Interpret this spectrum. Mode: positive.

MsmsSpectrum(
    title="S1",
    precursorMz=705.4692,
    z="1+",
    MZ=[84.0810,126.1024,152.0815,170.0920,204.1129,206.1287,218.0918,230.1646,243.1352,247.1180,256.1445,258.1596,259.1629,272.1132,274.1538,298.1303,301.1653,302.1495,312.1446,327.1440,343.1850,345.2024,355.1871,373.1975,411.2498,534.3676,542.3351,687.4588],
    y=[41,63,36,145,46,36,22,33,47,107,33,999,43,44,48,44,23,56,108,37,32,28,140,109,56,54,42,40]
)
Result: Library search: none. No formula scored well. By mass alone: 170.0920 C7H12N3O2+. It comes off at 367 s.

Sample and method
Source: Euphorbiaceae
Acquired on: Q-Exactive Plus
Preparation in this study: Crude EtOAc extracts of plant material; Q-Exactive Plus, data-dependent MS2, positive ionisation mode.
Method: Q-Exactive Plus, ddMS2, positive mode
Setting: New Caledonia
Material: plant crude extract
Extract: ethyl acetate
Project: New Caledonian Euphorbiaceae part1
Keywords: euphorbiaceae, new-caledonia
MassIVE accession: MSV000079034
